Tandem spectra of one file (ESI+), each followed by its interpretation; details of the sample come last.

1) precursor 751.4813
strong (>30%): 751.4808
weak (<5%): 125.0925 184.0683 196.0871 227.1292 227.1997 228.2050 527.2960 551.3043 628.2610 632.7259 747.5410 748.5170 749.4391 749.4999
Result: Ion formula probably C36H72NaO14+. A better scan would help confirm this. Elutes at 6.1 min.

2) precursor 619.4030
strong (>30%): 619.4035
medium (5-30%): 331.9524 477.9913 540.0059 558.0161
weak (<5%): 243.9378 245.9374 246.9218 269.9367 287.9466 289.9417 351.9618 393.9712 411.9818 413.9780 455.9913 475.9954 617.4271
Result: Ion formula probably C30H60NaO11+. A better scan would help confirm this. Elutes at 6.1 min.

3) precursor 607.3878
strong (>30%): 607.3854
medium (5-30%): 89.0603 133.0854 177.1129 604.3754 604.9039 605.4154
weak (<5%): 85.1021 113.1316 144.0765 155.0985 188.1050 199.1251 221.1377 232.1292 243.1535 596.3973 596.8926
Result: Small ions: 144.0765 C5H10N3O2+, 113.1316 C8H17+, 89.0603 C4H9O2+. Elutes at 6.2 min.

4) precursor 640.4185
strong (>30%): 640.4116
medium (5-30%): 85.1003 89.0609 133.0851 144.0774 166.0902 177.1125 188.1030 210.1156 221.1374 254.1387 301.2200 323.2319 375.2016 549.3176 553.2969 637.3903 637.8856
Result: Unassigned. Elutes at 6.2 min.

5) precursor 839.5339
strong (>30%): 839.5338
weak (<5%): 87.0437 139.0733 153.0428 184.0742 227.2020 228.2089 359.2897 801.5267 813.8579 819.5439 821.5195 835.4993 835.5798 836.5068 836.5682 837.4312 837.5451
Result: Ion formula probably C40H80NaO16+. This ion alone may not settle the call. Elutes at 6.1 min.

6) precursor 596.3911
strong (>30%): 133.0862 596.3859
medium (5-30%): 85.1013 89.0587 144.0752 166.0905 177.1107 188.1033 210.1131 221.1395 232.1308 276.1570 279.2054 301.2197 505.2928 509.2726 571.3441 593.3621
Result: Small ions: 85.1013 C6H13+. Elutes at 6.2 min.

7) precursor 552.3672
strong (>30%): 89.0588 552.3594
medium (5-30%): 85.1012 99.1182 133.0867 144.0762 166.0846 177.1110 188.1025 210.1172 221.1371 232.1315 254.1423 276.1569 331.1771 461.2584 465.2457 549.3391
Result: Small ions: 144.0762 C5H10N3O2+, 85.1012 C6H13+. Elutes at 6.3 min.

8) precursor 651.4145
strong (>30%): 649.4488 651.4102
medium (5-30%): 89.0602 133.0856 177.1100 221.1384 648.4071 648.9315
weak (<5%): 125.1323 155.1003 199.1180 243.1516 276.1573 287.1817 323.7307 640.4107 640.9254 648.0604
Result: Small ions: 89.0602 C4H9O2+. Elutes at 6.2 min.

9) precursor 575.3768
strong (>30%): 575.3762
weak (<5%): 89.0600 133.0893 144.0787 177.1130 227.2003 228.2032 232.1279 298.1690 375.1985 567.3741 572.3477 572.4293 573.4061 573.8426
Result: Ion formula probably C28H56NaO10+. A better scan would help confirm this. Elutes at 6.1 min.

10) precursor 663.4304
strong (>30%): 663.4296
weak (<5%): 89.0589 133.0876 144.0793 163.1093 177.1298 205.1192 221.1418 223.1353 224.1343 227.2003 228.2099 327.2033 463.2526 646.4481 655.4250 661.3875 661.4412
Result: Ion formula probably C32H64NaO12+. This ion alone may not settle the call. Elutes at 6.1 min.

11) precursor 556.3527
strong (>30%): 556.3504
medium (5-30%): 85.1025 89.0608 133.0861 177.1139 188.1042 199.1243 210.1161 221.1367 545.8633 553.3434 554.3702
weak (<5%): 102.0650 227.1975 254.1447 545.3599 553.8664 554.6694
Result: Unknown. Elutes at 6.0 min.

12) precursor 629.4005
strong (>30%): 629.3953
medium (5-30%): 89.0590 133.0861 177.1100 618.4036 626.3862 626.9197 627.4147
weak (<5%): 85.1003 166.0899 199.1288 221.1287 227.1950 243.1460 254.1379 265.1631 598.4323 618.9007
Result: Small ions: 89.0590 C4H9O2+, 85.1003 C6H13+. Elutes at 6.2 min.

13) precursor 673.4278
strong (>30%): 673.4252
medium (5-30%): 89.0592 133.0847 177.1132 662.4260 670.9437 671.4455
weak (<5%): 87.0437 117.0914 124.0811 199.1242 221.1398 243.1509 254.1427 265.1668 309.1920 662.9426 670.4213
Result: Small ions: 117.0914 C6H13O2+, 89.0592 C4H9O2+, 87.0437 C4H7O2+. Elutes at 6.2 min.

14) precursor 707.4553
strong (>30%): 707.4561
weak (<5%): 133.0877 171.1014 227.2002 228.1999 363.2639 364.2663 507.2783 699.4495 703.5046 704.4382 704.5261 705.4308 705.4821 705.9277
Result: Ion formula probably C34H68NaO13+. A better scan would help confirm this. Elutes at 6.1 min.

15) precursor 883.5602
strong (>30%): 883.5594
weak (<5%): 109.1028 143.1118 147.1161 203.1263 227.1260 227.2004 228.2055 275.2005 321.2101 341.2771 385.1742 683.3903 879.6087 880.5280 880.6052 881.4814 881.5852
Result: Ion formula probably C42H84NaO17+. This ion alone may not settle the call. Elutes at 6.1 min.
